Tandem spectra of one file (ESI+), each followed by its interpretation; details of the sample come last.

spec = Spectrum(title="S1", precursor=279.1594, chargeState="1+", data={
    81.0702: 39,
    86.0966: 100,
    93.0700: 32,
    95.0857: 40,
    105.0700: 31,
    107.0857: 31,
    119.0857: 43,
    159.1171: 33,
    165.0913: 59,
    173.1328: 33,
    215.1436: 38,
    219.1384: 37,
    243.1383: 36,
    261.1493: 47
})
Mass differences fit H2O to 261.1493, 2 H2O to 243.1383, C2H4O2 to 219.1384, CH2O2 + H2O to 215.1436. Low-mass fragments fit 173.1328 C13H17+, 159.1171 C12H15+, 119.0857 C9H11+, 107.0857 C8H11+, 105.0700 C8H9+, 95.0857 C7H11+, 93.0700 C7H9+, 86.0966 C5H12N+, 81.0702 C6H9+. Possible markers: 86.0966 (leucine or isoleucine immonium). tR 3.2 min.

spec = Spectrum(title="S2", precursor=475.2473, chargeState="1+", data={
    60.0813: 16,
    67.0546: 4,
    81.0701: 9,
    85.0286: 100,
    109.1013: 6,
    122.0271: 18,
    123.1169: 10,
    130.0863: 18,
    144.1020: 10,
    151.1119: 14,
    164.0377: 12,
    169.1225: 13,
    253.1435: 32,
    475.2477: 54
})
C22H39N2O7S+; most likely C22H38N2O7S as [M+H]+. No structure assigned. (p = 0.79). tR 3.2 min.
Ranked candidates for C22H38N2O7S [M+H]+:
- CCCCCC=CC(CC(=O)OC(CC(=O)[O-])C[N+](C)(C)C)SCC(NC(C)=O)C(=O)O (in silico): 15%
- not listed: 85%
Annotated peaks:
- m/z 475.2477 C22H39N2O7S+ precursor
- m/z 253.1435 C14H21O4+
- m/z 169.1225 C10H17O2+
- m/z 164.0377 C5H10NO3S+
- m/z 151.1119 C10H15O+
- m/z 144.1020 C7H14NO2+
- m/z 130.0863 C6H12NO2+
- m/z 123.1169 C9H15+
- m/z 122.0271 C3H8NO2S+
- m/z 109.1013 C8H13+
- m/z 85.0286 C4H5O2+
- m/z 81.0701 C6H9+
- m/z 67.0546 C5H7+
- m/z 60.0813 C3H10N+

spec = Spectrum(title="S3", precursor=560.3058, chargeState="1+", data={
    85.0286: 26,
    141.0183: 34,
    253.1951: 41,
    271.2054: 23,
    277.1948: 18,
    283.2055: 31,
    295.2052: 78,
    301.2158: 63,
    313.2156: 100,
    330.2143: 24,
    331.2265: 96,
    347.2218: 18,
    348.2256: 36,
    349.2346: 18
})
C27H46NO11+; most likely C27H42O11 as [M+NH4]+. No structure assigned. (p = 0.90). tR 3.2 min.
Ranked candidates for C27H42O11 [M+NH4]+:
- CC12CCC(OC3OC(C(=O)O)C(O)C(O)C3O)CC1CCC1C2C(O)CC2(C)C1CCC2(O)C(=O)CO: 12%
- Cortolone-3-glucuronide, CC12CC(OC3OC(C(=O)O)C(O)C(O)C3O)CCC1CCC1C2C(=O)CC2(C)C1CCC2(O)C(O)CO: 9%
- not listed: 79%
Annotated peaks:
- m/z 347.2218 C21H31O4+
- m/z 331.2265 C21H31O3+
- m/z 301.2158 C20H29O2+
- m/z 295.2052 C21H27O+
- m/z 283.2055 C20H27O+
- m/z 277.1948 C21H25+
- m/z 271.2054 C19H27O+
- m/z 253.1951 C19H25+
- m/z 141.0183 C6H5O4+
- m/z 85.0286 C4H5O2+

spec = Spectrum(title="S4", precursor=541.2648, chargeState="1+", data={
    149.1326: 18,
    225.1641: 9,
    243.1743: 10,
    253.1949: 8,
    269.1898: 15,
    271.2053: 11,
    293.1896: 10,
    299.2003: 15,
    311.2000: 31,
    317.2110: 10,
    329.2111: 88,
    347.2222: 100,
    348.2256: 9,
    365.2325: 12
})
[M+H]+ of C27H40O11; a weak lead is CC12CCC(OC3OC(C(=O)O)C(O)C(O)C3O)CC1CCC1C2C(=O)CC2(C)C1CCC2(O)C(=O)CO or something close to it. Likely class: Steroids and steroid derivatives. (p = 0.52). tR 3.2 min.
Ranked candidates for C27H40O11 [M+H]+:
- CC12CCC(OC3OC(C(=O)O)C(O)C(O)C3O)CC1CCC1C2C(=O)CC2(C)C1CCC2(O)C(=O)CO: 33%
- CC12CCC(O)CC1CCC1C2C(=O)CC2(C)C1CCC2(O)C(=O)COC1OC(C(=O)O)C(O)C(O)C1O: 23%
- not listed: 44%
Annotated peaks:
- m/z 365.2325 C21H33O5+
- m/z 347.2222 C21H31O4+
- m/z 329.2111 C21H29O3+
- m/z 317.2110 C20H29O3+
- m/z 311.2000 C21H27O2+
- m/z 299.2003 C20H27O2+
- m/z 293.1896 C21H25O+
- m/z 271.2053 C19H27O+
- m/z 269.1898 C19H25O+
- m/z 253.1949 C19H25+
- m/z 243.1743 C17H23O+
- m/z 225.1641 C17H21+
- m/z 149.1326 C11H17+

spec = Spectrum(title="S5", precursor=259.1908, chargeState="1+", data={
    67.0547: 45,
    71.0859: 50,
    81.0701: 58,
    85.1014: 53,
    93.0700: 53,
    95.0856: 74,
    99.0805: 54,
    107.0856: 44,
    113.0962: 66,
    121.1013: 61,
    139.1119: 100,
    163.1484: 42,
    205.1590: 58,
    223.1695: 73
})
A weak lead: FA 14:1;O2, C14H26O4, [M+H]+. (p = 0.51). tR 3.3 min.
Annotated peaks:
- m/z 223.1695 C14H23O2+ loss of 2 H2O
- m/z 205.1590 C14H21O+ loss of 3 H2O
- m/z 163.1484 C12H19+ loss of C2H8O4
- m/z 139.1119 C9H15O+
- m/z 121.1013 C9H13+
- m/z 113.0962 C7H13O+
- m/z 107.0856 C8H11+
- m/z 99.0805 C6H11O+
- m/z 95.0856 C7H11+
- m/z 93.0700 C7H9+
- m/z 85.1014 C6H13+
- m/z 81.0701 C6H9+
- m/z 71.0859 C5H11+
- m/z 67.0547 C5H7+

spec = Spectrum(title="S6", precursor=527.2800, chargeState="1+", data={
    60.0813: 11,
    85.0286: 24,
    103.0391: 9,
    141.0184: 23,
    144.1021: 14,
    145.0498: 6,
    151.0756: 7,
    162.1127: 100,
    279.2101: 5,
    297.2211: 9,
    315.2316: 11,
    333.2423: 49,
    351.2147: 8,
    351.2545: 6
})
Low-mass fragments fit 162.1127 C7H16NO3+, 144.1021 C7H14NO2+, 103.0391 C4H7O3+, 85.0286 C4H5O2+, 60.0813 C3H10N+. Possible markers: 85.0286 (the acylcarnitine marker). Ranked ion formulas (unconfirmed): C26H43N2O7S+, score 0.13. tR 3.3 min.

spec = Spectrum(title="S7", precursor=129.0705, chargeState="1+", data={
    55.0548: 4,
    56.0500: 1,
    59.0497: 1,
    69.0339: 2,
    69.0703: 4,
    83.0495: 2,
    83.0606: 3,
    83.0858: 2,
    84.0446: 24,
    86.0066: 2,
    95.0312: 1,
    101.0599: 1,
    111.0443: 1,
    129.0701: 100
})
Tentative composition C10H9+. tR 3.3 min.

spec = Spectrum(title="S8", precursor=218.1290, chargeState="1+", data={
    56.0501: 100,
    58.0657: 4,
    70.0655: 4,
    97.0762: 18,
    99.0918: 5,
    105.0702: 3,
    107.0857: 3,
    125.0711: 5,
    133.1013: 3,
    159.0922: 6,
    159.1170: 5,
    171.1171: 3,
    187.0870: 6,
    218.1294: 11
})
[M+H]+ of C12H15N3O, probably Noramidopyrine, CNc1c(C)n(C)n(-c2ccccc2)c1=O. Likely class: Azoles. (p = 0.76). tR 3.3 min.
Ranked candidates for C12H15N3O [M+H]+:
- Noramidopyrine, CNc1c(C)n(C)n(-c2ccccc2)c1=O: 76%
- not listed: 24%
Annotated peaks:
- m/z 218.1294 C12H16N3O+ precursor
- m/z 187.0870 C11H11N2O+ loss of CH5N
- m/z 159.0922 C10H11N2+ loss of C2H5NO
- m/z 125.0711 C6H9N2O+ loss of C6H7N
- m/z 99.0918 C5H11N2+
- m/z 97.0762 C5H9N2+
- m/z 58.0657 C3H8N+
- m/z 56.0501 C3H6N+

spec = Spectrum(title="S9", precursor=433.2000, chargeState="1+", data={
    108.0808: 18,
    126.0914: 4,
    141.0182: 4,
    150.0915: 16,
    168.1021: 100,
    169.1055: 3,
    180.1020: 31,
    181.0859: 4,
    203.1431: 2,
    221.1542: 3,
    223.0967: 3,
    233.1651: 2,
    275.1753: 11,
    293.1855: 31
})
Low-mass fragments fit 150.0915 C9H12NO+, 108.0808 C7H10N+. Ranked ion formulas (unconfirmed): C19H33N2O7S+, score 0.34. tR 3.3 min.

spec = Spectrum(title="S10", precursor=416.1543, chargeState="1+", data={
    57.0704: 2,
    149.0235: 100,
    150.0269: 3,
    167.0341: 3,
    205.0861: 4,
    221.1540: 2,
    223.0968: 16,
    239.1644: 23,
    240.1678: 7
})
[M+NH4]+ of C18H22O10; a weak lead is CCCCOC(=O)c1ccccc1C(=O)OC1OC(C(=O)O)C(O)C(O)C1O or something close to it. Likely class: Organooxygen compounds. (p = 0.68). tR 3.3 min.
Ranked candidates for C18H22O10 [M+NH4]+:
- CCCCOC(=O)c1ccccc1C(=O)OC1OC(C(=O)O)C(O)C(O)C1O: 68%
- not listed: 32%
Annotated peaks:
- m/z 239.1644 C14H23O3+
- m/z 223.0968 C12H15O4+
- m/z 149.0235 C8H5O3+

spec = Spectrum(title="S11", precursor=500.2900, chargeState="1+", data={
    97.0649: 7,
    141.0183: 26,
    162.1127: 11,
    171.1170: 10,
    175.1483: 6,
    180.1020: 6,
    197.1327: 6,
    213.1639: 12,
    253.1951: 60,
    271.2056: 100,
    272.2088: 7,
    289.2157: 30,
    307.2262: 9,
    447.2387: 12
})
Low-mass fragments fit 171.1170 C13H15+, 162.1127 C7H16NO3+, 97.0649 C6H9O+. tR 3.3 min.

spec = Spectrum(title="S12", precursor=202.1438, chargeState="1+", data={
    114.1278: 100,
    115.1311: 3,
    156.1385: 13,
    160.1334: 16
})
[M+H]+ of C10H19NO3, probably N-Acetylaminooctanoic acid, CCCCCCC(NC(C)=O)C(=O)O. Likely class: Carboxylic acids and derivatives. (p = 0.73). tR 3.3 min.
Ranked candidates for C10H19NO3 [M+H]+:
- N-Acetylaminooctanoic acid, CCCCCCC(NC(C)=O)C(=O)O: 73%
- not listed: 27%
Annotated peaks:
- m/z 160.1334 C8H18NO2+ loss of C2H2O
- m/z 156.1385 C9H18NO+ loss of CH2O2
- m/z 114.1278 C7H16N+ loss of C3H4O3

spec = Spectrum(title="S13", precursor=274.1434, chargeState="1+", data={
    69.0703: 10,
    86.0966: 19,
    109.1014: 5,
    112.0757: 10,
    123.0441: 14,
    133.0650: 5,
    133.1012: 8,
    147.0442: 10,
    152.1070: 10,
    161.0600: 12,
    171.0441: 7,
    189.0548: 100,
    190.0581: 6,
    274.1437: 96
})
[M+H]+ of C16H19NO3; best candidate, uncertain: O=C(C=CC=Cc1ccc(O)c(O)c1)N1CCCCC1. (p = 0.63). tR 3.3 min.
Ranked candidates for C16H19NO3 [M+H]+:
- O=C(C=CC=Cc1ccc(O)c(O)c1)N1CCCCC1: 63%
- not listed: 37%
Annotated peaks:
- m/z 274.1437 C16H20NO3+ precursor
- m/z 189.0548 C11H9O3+ loss of C5H11N
- m/z 171.0441 C11H7O2+
- m/z 161.0600 C10H9O2+
- m/z 152.1070 C9H14NO+
- m/z 147.0442 C9H7O2+
- m/z 133.1012 C10H13+
- m/z 133.0650 C9H9O+
- m/z 123.0441 C7H7O2+
- m/z 112.0757 C6H10NO+
- m/z 109.1014 C8H13+
- m/z 86.0966 C5H12N+
- m/z 69.0703 C5H9+

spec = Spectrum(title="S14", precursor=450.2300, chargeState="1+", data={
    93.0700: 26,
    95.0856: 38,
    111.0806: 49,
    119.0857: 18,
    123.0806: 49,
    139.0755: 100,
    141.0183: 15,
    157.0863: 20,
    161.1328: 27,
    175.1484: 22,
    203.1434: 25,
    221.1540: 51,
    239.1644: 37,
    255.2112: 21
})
Low-mass fragments fit 161.1328 C12H17+, 157.0863 C8H13O3+, 123.0806 C8H11O+, 119.0857 C9H11+, 111.0806 C7H11O+, 95.0856 C7H11+, 93.0700 C7H9+. Ranked ion formulas (unconfirmed): C24H36NO5S+, score 0.20; C27H32NO5+, score 0.09. tR 3.3 min.

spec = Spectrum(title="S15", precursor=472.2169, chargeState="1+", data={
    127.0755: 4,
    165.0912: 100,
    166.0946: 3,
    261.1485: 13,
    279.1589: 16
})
[M+NH4]+ of C22H30O10; probably alpha-CEHC glucuronide, Cc1c(C)c2c(c(C)c1OC1OC(C(=O)O)C(O)C(O)C1O)CCC(C)(CCC(=O)O)O2 or a near isomer. Likely class: Organooxygen compounds. (p = 0.86). tR 3.3 min.
Ranked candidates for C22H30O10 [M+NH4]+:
- alpha-CEHC glucuronide, Cc1c(C)c2c(c(C)c1OC1OC(C(=O)O)C(O)C(O)C1O)CCC(C)(CCC(=O)O)O2: 36%
- not listed: 64%
Annotated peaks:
- m/z 279.1589 C16H23O4+
- m/z 261.1485 C16H21O3+
- m/z 165.0912 C10H13O2+

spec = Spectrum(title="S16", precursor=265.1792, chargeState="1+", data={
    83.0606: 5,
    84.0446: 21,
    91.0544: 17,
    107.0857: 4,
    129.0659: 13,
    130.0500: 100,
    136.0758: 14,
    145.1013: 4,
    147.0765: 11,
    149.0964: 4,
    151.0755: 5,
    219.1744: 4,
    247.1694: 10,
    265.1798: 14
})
Tentative composition C16H25O3+. Some main peaks are unassigned, so the spectrum may be mixed. tR 3.4 min.

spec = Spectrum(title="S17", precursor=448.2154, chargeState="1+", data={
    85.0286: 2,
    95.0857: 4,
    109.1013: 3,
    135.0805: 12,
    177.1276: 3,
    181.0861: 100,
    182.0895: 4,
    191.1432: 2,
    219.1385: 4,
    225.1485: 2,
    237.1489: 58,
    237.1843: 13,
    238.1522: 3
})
Tentative composition C20H34NO10+. (p = 0.57). tR 3.4 min.
Annotated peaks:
- m/z 237.1843 C15H25O2+
- m/z 237.1489 C14H21O3+
- m/z 181.0861 C10H13O3+
- m/z 135.0805 C9H11O+
- m/z 95.0857 C7H11+

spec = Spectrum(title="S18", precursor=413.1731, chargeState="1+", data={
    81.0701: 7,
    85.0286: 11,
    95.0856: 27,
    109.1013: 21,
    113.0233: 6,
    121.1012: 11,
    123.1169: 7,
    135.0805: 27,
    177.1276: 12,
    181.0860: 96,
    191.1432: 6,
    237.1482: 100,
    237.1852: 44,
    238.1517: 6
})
Ranked ion formulas (unconfirmed): C20H30O7P+, score 0.65; C19H29N2O6S+, score 0.10. The first would be C20H29O7P as [M+H]+. If C20H30O7P+: assigned ions: 237.1852 C15H25O2+, 237.1482 C14H21O3+, 191.1432 C13H19O+, 181.0860 C10H13O3+, 177.1276 C12H17O+, 135.0805 C9H11O+, 123.1169 C9H15+, 121.1012 C9H13+, 113.0233 C5H5O3+, 109.1013 C8H13+, 95.0856 C7H11+, 85.0286 C4H5O2+, 81.0701 C6H9+. tR 3.4 min.

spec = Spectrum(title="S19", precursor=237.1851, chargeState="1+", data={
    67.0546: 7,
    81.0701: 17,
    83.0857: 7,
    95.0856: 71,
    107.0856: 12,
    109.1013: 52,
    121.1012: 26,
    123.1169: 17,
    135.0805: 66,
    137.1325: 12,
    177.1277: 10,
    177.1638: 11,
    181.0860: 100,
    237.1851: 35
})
C15H25O2+; most likely C15H24O2 as [M+H]+. No structure assigned. (p = 0.72). tR 3.4 min.
Ranked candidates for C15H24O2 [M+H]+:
- farnesoic acid, CC(C)=CCCC(C)=CCCC(C)=CC(=O)O: 8%
- Sanghuanglin, C=C1CCCC(C)(C)C1CCC(C)=CC(=O)O: 5%
- not listed: 87%
Annotated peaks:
- m/z 237.1851 C15H25O2+ precursor
- m/z 177.1638 C13H21+ loss of C2H4O2
- m/z 177.1277 C12H17O+ loss of C3H8O
- m/z 137.1325 C10H17+
- m/z 135.0805 C9H11O+
- m/z 123.1169 C9H15+
- m/z 121.1012 C9H13+
- m/z 109.1013 C8H13+
- m/z 107.0856 C8H11+
- m/z 95.0856 C7H11+
- m/z 83.0857 C6H11+
- m/z 81.0701 C6H9+
- m/z 67.0546 C5H7+

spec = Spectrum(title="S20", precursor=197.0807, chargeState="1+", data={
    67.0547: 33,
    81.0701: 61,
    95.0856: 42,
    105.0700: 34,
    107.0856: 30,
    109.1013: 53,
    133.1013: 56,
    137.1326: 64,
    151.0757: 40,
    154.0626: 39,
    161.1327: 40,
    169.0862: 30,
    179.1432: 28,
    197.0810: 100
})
C10H13O4+; most likely C10H12O4 as [M+H]+. No structure assigned. (p = 0.94). tR 3.5 min.
Annotated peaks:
- m/z 197.0810 C10H13O4+ precursor
- m/z 169.0862 C9H13O3+ loss of CO
- m/z 154.0626 C8H10O3+•
- m/z 151.0757 C9H11O2+ loss of CH2O2
- m/z 109.1013 C8H13+ loss of C2O4
- m/z 107.0856 C8H11+ loss of C2H2O4
- m/z 105.0700 C8H9+ loss of C2H4O4
- m/z 95.0856 C7H11+
- m/z 81.0701 C6H9+
- m/z 67.0547 C5H7+

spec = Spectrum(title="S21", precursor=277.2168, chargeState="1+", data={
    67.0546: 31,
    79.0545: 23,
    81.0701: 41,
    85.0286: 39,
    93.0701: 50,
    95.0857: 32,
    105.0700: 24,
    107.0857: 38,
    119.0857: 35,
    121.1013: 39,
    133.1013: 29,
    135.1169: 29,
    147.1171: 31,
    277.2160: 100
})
Low-mass fragments fit 147.1171 C11H15+, 135.1169 C10H15+, 133.1013 C10H13+, 121.1013 C9H13+, 119.0857 C9H11+, 107.0857 C8H11+, 105.0700 C8H9+, 95.0857 C7H11+, 93.0701 C7H9+, 85.0286 C4H5O2+, 81.0701 C6H9+, 79.0545 C6H7+, 67.0546 C5H7+. tR 3.5 min.

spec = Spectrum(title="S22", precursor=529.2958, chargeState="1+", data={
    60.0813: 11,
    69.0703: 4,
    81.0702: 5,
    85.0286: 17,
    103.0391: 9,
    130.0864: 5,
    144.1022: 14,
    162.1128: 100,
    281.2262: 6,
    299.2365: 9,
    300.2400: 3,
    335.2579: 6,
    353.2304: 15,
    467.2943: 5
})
Low-mass fragments fit 162.1128 C7H16NO3+, 144.1022 C7H14NO2+, 103.0391 C4H7O3+, 85.0286 C4H5O2+, 60.0813 C3H10N+. Possible markers: 85.0286 (the acylcarnitine marker). Ranked ion formulas (unconfirmed): C26H45N2O7S+, score 0.17. tR 3.5 min.

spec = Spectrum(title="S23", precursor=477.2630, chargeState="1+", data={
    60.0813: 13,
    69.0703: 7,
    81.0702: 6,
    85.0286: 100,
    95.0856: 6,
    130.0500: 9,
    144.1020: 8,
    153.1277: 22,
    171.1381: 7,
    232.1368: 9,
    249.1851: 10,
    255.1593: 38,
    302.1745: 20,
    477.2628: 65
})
C22H41N2O7S+; most likely C22H40N2O7S as [M+H]+. No structure assigned. (p = 0.83). tR 3.5 min.
Ranked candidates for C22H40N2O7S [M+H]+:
- CCCCCCCC(CC(=O)OC(CC(=O)[O-])C[N+](C)(C)C)SCC(NC(C)=O)C(=O)O (in silico): 13%
- not listed: 87%
Annotated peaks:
- m/z 477.2628 C22H41N2O7S+ precursor
- m/z 255.1593 C14H23O4+
- m/z 249.1851 C16H25O2+
- m/z 232.1368 C11H22NO2S+
- m/z 171.1381 C10H19O2+
- m/z 153.1277 C10H17O+
- m/z 144.1020 C7H14NO2+
- m/z 130.0500 C5H8NO3+
- m/z 95.0856 C7H11+
- m/z 85.0286 C4H5O2+
- m/z 81.0702 C6H9+
- m/z 69.0703 C5H9+
- m/z 60.0813 C3H10N+

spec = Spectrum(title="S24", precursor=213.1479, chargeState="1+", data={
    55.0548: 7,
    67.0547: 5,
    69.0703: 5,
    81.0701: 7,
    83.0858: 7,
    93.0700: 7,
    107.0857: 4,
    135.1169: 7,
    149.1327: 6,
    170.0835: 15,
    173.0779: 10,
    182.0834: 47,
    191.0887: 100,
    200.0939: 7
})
The ion is C12H21O3+. This scan alone may not settle the call. Some main peaks are unassigned, so the spectrum may be mixed. tR 3.5 min.

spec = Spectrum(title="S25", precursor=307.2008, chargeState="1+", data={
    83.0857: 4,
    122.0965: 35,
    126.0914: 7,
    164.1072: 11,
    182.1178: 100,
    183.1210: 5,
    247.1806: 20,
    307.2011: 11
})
Tentative composition C17H27N2O3+. (p = 0.51). tR 3.5 min.
Annotated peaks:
- m/z 307.2011 C17H27N2O3+ precursor
- m/z 247.1806 C15H23N2O+ loss of C2H4O2
- m/z 182.1178 C10H16NO2+
- m/z 164.1072 C10H14NO+
- m/z 126.0914 C7H12NO+
- m/z 122.0965 C8H12N+
- m/z 83.0857 C6H11+

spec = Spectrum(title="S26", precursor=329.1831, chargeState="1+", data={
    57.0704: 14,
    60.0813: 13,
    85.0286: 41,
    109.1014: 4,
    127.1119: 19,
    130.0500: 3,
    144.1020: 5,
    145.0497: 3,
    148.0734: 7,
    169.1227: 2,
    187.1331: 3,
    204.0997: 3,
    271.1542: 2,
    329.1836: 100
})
Low-mass fragments fit 169.1227 C10H17O2+, 144.1020 C7H14NO2+, 130.0500 C5H8NO3+, 127.1119 C8H15O+, 109.1014 C8H13+, 85.0286 C4H5O2+, 60.0813 C3H10N+, 57.0704 C4H9+. Possible markers: 85.0286 (the acylcarnitine marker). tR 3.5 min.

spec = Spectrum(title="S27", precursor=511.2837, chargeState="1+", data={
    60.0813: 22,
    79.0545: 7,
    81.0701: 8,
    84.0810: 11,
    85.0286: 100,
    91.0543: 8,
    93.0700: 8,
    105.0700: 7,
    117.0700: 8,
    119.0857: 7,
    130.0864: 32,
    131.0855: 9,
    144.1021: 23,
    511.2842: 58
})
Low-mass fragments fit 144.1021 C7H14NO2+, 131.0855 C10H11+, 130.0864 C6H12NO2+, 119.0857 C9H11+, 117.0700 C9H9+, 105.0700 C8H9+, 93.0700 C7H9+, 91.0543 C7H7+, 85.0286 C4H5O2+, 84.0810 C5H10N+, 81.0701 C6H9+, 79.0545 C6H7+, 60.0813 C3H10N+. Possible markers: 85.0286 (the acylcarnitine marker). Ranked ion formulas (unconfirmed): C26H43N2O6S+, score 0.50. tR 3.5 min.

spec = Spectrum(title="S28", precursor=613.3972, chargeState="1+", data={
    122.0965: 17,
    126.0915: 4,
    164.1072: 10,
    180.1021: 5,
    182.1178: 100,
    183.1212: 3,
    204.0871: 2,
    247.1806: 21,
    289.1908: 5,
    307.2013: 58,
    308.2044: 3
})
Possibly a dimer of the ion at 307.2013. Low-mass fragments fit 164.1072 C10H14NO+, 122.0965 C8H12N+. Ranked ion formulas (unconfirmed): C34H53N4O6+, score 0.09. tR 3.5 min.

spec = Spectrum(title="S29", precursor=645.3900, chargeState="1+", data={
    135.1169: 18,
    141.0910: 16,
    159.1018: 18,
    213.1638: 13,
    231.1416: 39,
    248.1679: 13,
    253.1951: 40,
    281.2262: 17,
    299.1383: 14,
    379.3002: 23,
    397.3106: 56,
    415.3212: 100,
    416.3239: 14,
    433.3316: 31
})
Low-mass fragments fit 159.1018 C8H15O3+, 135.1169 C10H15+. tR 3.6 min.

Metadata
Organism: Homo sapiens
Instrument: Q Exactive
Study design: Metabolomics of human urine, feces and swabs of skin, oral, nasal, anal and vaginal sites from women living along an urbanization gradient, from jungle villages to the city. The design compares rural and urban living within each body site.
Method: C18 positive ESI, Q Exactive
Clinical group: healthy
Extract: methanol
Material: urine
Study: Amerindians UrbanizationGradient
Tags: feces, urine, skin, urban
MassIVE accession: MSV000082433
